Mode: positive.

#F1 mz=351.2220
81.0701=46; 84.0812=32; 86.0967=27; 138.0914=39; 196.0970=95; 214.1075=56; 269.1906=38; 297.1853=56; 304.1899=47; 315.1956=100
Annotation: By mass alone: 86.0967 C5H12N+, 84.0812 C5H10N+, 81.0701 C6H9+. Possible markers: 86.0967 (leucine or isoleucine immonium), 84.0812 (lysine or pipecolate immonium). Retention 2.8 min.

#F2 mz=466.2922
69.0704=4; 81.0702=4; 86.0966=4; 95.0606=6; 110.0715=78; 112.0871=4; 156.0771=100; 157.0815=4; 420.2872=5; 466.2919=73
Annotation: Tentative composition C24H40N3O6+. Class: Carboxylic acids and derivatives. Retention 2.9 min.
Peaks: 81.0702 C6H9+ | 86.0966 C5H12N+ | 95.0606 C5H7N2+ | 110.0715 C5H8N3+ | 156.0771 C6H10N3O2+ | 420.2872 C23H38N3O4+ loss of CH2O2 | 466.2919 C24H40N3O6+ precursor

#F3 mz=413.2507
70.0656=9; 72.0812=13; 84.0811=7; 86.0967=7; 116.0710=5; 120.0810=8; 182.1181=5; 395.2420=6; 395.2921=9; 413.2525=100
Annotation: Precursor loses H2O to 395.2420. By mass alone: 120.0810 C8H10N+, 116.0710 C5H10NO2+, 86.0967 C5H12N+, 84.0811 C5H10N+, 72.0812 C4H10N+, 70.0656 C4H8N+. Possible markers: 120.0810 (phenylalanine immonium), 86.0967 (leucine or isoleucine immonium), 84.0811 (lysine or pipecolate immonium). Retention 2.8 min.

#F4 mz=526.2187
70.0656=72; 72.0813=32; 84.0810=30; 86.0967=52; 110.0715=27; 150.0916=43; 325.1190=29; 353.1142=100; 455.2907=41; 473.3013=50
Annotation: Tentative composition C27H32N3O8+. Retention 2.8 min.
Peaks: 70.0656 C4H8N+ | 72.0813 C4H10N+ | 84.0810 C5H10N+ | 86.0967 C5H12N+ | 110.0715 C5H8N3+ | 150.0916 C9H12NO+ | 325.1190 C18H17N2O4+ | 353.1142 C19H17N2O5+ loss of C8H15NO3

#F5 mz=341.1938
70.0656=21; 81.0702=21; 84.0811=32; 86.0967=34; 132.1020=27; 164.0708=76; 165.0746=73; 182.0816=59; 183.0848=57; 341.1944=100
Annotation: By mass alone: 86.0967 C5H12N+, 84.0811 C5H10N+, 81.0702 C6H9+, 70.0656 C4H8N+. Possible markers: 86.0967 (leucine or isoleucine immonium), 84.0811 (lysine or pipecolate immonium), 70.0656 (proline immonium). Retention 2.8 min.

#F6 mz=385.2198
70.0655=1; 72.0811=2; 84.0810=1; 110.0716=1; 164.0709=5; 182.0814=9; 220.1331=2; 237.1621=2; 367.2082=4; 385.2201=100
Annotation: Precursor loses H2O to 367.2082. By mass alone: 84.0810 C5H10N+, 72.0811 C4H10N+, 70.0655 C4H8N+. Possible markers: 70.0655 (proline immonium). Retention 2.9 min.

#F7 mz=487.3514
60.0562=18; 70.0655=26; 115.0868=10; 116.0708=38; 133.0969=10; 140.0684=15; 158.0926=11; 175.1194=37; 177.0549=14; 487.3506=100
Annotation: [M+Na]+ of C27H48N2O4; probably 1,3-diaminopropane-CA, CC(CCC(=O)NCCCN)C1CCC2C3C(O)CC4CC(O)CCC4(C)C3CC(O)C12C or a near isomer. Class: Steroids and steroid derivatives. Another ion of the same compound would help confirm this. Retention 3.0 min.
Peaks: 70.0655 C4H8N+ | 115.0868 C5H11N2O+ | 116.0708 C5H10NO2+ | 140.0684 C5H11NNaO2+ | 177.0549 C10H9O3+ | 487.3506 C27H48N2NaO4+ precursor

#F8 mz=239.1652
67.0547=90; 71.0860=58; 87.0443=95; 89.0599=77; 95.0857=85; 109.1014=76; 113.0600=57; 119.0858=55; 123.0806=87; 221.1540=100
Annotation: Precursor loses H2O to 221.1540. By mass alone: 119.0858 C9H11+, 109.1014 C8H13+, 95.0857 C7H11+, 89.0599 C4H9O2+, 87.0443 C4H7O2+, 71.0860 C5H11+, 67.0547 C5H7+. Possible markers: 89.0599 (polyethylene glycol unit). Retention 2.9 min.

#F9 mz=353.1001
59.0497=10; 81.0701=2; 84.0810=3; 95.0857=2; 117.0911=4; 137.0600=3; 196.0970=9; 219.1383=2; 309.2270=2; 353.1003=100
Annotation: Ranked ion formulas (unconfirmed): C16H21N2O3S2+ (95% of fragment height). By mass alone: 95.0857 C7H11+, 84.0810 C5H10N+, 81.0701 C6H9+, 59.0497 C3H7O+. Possible markers: 84.0810 (lysine or pipecolate immonium). Retention 2.9 min.

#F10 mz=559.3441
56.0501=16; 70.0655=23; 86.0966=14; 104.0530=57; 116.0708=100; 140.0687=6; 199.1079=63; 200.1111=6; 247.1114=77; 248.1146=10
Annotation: By mass alone: 116.0708 C5H10NO2+, 86.0966 C5H12N+, 70.0655 C4H8N+, 56.0501 C3H6N+. Possible markers: 70.0655 (proline immonium). Retention 3.0 min.

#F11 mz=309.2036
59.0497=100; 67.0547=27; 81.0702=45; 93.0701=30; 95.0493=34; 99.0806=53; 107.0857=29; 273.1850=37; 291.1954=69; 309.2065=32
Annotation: Tentative composition C18H29O4+. Retention 2.9 min.
Peaks: 59.0497 C3H7O+ | 67.0547 C5H7+ | 81.0702 C6H9+ | 93.0701 C7H9+ | 95.0493 C6H7O+ | 99.0806 C6H11O+ | 107.0857 C8H11+ | 273.1850 C18H25O2+ loss of 2 H2O | 291.1954 C18H27O3+ loss of H2O | 309.2065 C18H29O4+ precursor

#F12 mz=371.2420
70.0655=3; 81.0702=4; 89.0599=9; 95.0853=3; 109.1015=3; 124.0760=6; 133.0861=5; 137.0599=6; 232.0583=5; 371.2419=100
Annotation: By mass alone: 109.1015 C8H13+, 95.0853 C7H11+, 89.0599 C4H9O2+, 81.0702 C6H9+, 70.0655 C4H8N+. Possible markers: 89.0599 (polyethylene glycol unit), 70.0655 (proline immonium). Retention 3.0 min.

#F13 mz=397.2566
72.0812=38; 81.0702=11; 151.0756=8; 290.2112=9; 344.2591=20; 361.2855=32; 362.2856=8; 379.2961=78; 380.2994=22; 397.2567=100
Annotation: By mass alone: 81.0702 C6H9+, 72.0812 C4H10N+. Retention 3.0 min.

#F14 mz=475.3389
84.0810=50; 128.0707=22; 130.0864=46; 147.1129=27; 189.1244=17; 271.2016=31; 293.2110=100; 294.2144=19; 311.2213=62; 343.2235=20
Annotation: Tentative composition C24H47N2O7+. Retention 2.9 min.
Peaks: 84.0810 C5H10N+ | 128.0707 C6H10NO2+ | 130.0864 C6H12NO2+ | 147.1129 C6H15N2O2+ | 189.1244 C8H17N2O3+ | 271.2016 C14H27N2O3+ | 311.2213 C18H31O4+ loss of C6H16N2O3 | 343.2235 C17H31N2O5+ loss of C7H16O2

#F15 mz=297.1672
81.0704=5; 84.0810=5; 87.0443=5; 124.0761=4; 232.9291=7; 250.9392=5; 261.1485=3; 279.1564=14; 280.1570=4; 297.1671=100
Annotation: Precursor loses H2O to 279.1564. By mass alone: 124.0761 C7H10NO+, 87.0443 C4H7O2+, 84.0810 C5H10N+, 81.0704 C6H9+. Possible markers: 84.0810 (lysine or pipecolate immonium). Retention 2.8 min.

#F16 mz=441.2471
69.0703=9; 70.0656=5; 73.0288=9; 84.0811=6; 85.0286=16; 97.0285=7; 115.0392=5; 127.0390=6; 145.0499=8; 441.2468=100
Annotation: By mass alone: 115.0392 C5H7O3+, 85.0286 C4H5O2+, 84.0811 C5H10N+, 73.0288 C3H5O2+, 70.0656 C4H8N+, 69.0703 C5H9+. Possible markers: 84.0811 (lysine or pipecolate immonium), 70.0656 (proline immonium). Retention 2.9 min.

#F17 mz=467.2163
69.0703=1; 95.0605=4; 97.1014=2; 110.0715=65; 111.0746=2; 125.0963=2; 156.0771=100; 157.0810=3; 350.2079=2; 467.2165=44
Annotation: The ion is C24H32N2NaO6+. Another ion of the same compound would help confirm this. Retention 2.9 min.

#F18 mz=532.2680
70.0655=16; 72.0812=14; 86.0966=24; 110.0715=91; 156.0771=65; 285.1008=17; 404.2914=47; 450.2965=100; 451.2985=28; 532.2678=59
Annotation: Ranked ion formulas (unconfirmed): C24H42N3O8S+ (91% of fragment height). By mass alone: 86.0966 C5H12N+, 72.0812 C4H10N+, 70.0655 C4H8N+. Possible markers: 86.0966 (leucine or isoleucine immonium), 70.0655 (proline immonium). Retention 2.8 min.

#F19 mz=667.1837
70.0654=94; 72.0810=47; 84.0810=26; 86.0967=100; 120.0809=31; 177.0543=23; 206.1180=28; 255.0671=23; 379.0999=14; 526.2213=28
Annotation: By mass alone: 120.0809 C8H10N+, 86.0967 C5H12N+, 84.0810 C5H10N+, 72.0810 C4H10N+, 70.0654 C4H8N+. Possible markers: 120.0809 (phenylalanine immonium), 86.0967 (leucine or isoleucine immonium), 84.0810 (lysine or pipecolate immonium). Retention 2.9 min.

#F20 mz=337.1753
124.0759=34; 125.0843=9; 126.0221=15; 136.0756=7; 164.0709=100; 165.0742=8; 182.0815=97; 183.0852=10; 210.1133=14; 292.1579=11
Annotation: Likely formula C17H24N2O5 ([M+H]+, ion C17H25N2O5+). A better scan would help confirm this. Retention 2.9 min.
Peaks: 124.0759 C7H10NO+ | 136.0756 C8H10NO+ | 164.0709 C9H10NO2+ loss of C8H15NO3 | 182.0815 C9H12NO3+ loss of C8H13NO2 | 210.1133 C11H16NO3+ loss of C6H9NO2

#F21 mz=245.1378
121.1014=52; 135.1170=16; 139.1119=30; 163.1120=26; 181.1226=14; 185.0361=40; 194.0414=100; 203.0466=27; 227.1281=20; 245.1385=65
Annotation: Tentative composition C12H21O5+. Another ion of the same compound would help confirm this. Retention 2.9 min.

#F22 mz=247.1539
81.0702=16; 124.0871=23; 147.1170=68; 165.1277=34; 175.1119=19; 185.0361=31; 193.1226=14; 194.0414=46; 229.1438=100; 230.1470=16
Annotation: Likely formula C12H22O5 ([M+H]+, ion C12H23O5+). Retention 2.9 min.
Peaks: 81.0702 C6H9+ loss of C6H14O5 | 147.1170 C11H15+ loss of CH8O5 | 165.1277 C11H17O+ loss of CH6O4 | 175.1119 C12H15O+ loss of H8O4 | 193.1226 C12H17O2+ loss of 3 H2O | 229.1438 C12H21O4+ loss of H2O

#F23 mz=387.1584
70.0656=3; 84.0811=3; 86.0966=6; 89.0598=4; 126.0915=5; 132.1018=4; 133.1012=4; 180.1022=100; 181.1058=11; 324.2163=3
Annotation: Ranked ion formulas (unconfirmed): C17H27N2O6S+ (96% of fragment height). By mass alone: 86.0966 C5H12N+. Retention 2.8 min.

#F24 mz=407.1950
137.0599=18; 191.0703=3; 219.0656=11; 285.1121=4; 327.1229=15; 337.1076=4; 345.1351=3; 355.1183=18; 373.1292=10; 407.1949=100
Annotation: Likely formula C22H28N2O4 ([M+Na]+, ion C22H28N2NaO4+). Another ion of the same compound would help confirm this. Retention 3.0 min.
Peaks: 137.0599 C8H9O2+ | 191.0703 C11H11O3+ | 219.0656 C12H11O4+ loss of C10H17N2Na | 285.1121 C17H17O4+ loss of C5H11N2Na | 407.1949 C22H28N2NaO4+ precursor

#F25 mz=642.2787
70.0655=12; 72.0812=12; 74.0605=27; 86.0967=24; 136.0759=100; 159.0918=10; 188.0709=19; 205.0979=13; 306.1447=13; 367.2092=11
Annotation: Likely formula C31H39N5O10 ([M+H]+, ion C31H40N5O10+). Retention 2.9 min.
Peaks: 70.0655 C4H8N+ | 72.0812 C4H10N+ | 74.0605 C3H8NO+ | 86.0967 C5H12N+ | 136.0759 C8H10NO+ | 159.0918 C10H11N2+ | 188.0709 C11H10NO2+ | 205.0979 C11H13N2O2+ | 306.1447 C15H20N3O4+ | 367.2092 C15H31N2O8+
Candidates for C31H39N5O10 [M+H]+, with the chance of each: CC(O)C(=O)NC(C(=O)NC(Cc1ccc(O)cc1)C(=O)NC(C(=O)NC(Cc1c[nH]c2ccccc12)C(=O)O)C(C)O)C(C)O (in silico) 0.10 | none of these 0.90

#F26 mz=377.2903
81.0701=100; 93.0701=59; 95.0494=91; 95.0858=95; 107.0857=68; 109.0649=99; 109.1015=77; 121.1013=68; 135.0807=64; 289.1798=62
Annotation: By mass alone: 109.1015 C8H13+, 107.0857 C8H11+, 95.0858 C7H11+, 93.0701 C7H9+, 81.0701 C6H9+. Retention 2.8 min.

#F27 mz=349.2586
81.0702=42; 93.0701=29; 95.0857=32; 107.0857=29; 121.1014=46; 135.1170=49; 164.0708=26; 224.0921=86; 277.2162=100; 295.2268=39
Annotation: Precursor loses 3 H2O to 295.2268. By mass alone: 135.1170 C10H15+, 107.0857 C8H11+, 95.0857 C7H11+, 93.0701 C7H9+, 81.0702 C6H9+. Retention 3.0 min.

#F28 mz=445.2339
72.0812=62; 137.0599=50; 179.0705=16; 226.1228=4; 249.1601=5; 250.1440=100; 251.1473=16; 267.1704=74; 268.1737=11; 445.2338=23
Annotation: Tentatively JBIR-94, COc1cc(CCC(=O)NCCCCNC(=O)CCc2ccc(O)c(OC)c2)ccc1O (C24H32N2O6, [M+H]+). Class: Phenols. Retention 2.9 min.
Peaks: 72.0812 C4H10N+ | 137.0599 C8H9O2+ | 179.0705 C10H11O3+ | 249.1601 C14H21N2O2+ loss of C10H12O4 | 250.1440 C14H20NO3+ loss of C10H13NO3 | 267.1704 C14H23N2O3+ loss of C10H10O3 | 445.2338 C24H33N2O6+ precursor
Candidates for C24H32N2O6 [M+H]+, with the chance of each: JBIR-94, COc1cc(CCC(=O)NCCCCNC(=O)CCc2ccc(O)c(OC)c2)ccc1O 0.70 | none of these 0.30

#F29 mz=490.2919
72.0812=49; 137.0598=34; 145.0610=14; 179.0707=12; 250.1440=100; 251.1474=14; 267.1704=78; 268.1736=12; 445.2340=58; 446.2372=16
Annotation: Tentative composition C26H40N3O6+. Retention 2.9 min.
Peaks: 72.0812 C4H10N+ | 137.0598 C8H9O2+ | 145.0610 C5H9N2O3+ | 179.0707 C10H11O3+ | 250.1440 C14H20NO3+ | 267.1704 C14H23N2O3+ | 445.2340 C24H33N2O6+ loss of C2H7N

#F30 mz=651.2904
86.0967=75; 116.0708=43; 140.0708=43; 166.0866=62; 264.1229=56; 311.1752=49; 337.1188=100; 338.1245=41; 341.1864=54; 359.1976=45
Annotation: Tentative composition C35H43N2O10+. Another ion of the same compound would help confirm this. Retention 2.9 min.
Peaks: 86.0967 C5H12N+ | 116.0708 C5H10NO2+ | 140.0708 C7H10NO2+ | 166.0866 C9H12NO2+ | 264.1229 C14H18NO4+ | 311.1752 C19H23N2O2+ | 337.1188 C19H17N2O4+ | 341.1864 C20H25N2O3+ | 359.1976 C20H27N2O4+

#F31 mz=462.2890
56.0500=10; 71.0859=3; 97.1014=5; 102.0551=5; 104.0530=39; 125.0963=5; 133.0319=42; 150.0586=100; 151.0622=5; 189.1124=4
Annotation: Tentative composition C23H44NO6S+. Retention 3.0 min.
Peaks: 56.0500 C3H6N+ | 97.1014 C7H13+ | 102.0551 C4H8NO2+ | 104.0530 C4H10NS+ | 125.0963 C8H13O+ | 133.0319 C5H9O2S+ | 150.0586 C5H12NO2S+ | 189.1124 C9H17O4+

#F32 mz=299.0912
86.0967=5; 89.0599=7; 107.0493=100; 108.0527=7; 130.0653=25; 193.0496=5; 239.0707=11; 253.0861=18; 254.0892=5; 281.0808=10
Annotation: Likely formula C17H14O5 ([M+H]+, ion C17H15O5+). Retention 3.0 min.
Peaks: 107.0493 C7H7O+ loss of C10H8O4 | 193.0496 C10H9O4+ loss of C7H6O | 239.0707 C15H11O3+ loss of C2H4O2 | 253.0861 C16H13O3+ loss of CH2O2 | 281.0808 C17H13O4+ loss of H2O
Candidates for C17H14O5 [M+H]+, with the chance of each: O=C1C=C(c2ccc(O)cc2O)C(Cc2ccc(O)cc2)O1 0.50 | Eutypoid D, O=C1OCC(Cc2ccc(O)cc2)=C1c1cc(O)cc(O)c1 0.04 | O=C(O)C=C1c2ccc(O)cc2OC1Cc1ccc(O)cc1 0.04 | none of these 0.42

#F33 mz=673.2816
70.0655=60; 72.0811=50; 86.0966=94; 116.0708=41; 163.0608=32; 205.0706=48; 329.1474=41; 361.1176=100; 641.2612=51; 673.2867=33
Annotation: Likely formula C34H42N4O9 ([M+Na]+, ion C34H42N4NaO9+). Retention 2.9 min.
Peaks: 70.0655 C4H8N+ | 72.0811 C4H10N+ | 86.0966 C5H12N+ | 116.0708 C5H10NO2+ | 641.2612 C33H38N4NaO8+ loss of CH4O | 673.2867 C34H42N4NaO9+ precursor

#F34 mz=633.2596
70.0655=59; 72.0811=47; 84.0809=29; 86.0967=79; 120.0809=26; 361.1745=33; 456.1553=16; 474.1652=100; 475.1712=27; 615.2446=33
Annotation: Likely formula C33H36N4O9 ([M+H]+, ion C33H37N4O9+). Retention 2.9 min.
Peaks: 70.0655 C4H8N+ | 72.0811 C4H10N+ | 84.0809 C5H10N+ | 86.0967 C5H12N+ | 120.0809 C8H10N+ | 361.1745 C19H25N2O5+ | 456.1553 C26H22N3O5+ loss of C7H15NO4 | 474.1652 C26H24N3O6+ loss of C7H13NO3 | 615.2446 C33H35N4O8+ loss of H2O

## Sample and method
Sample origin: Mus musculus
Instrument: Q Exactive
Method: C18 UHPLC, Q Exactive, positive mode
Strain: C57BL/6N
Material: feces
Project: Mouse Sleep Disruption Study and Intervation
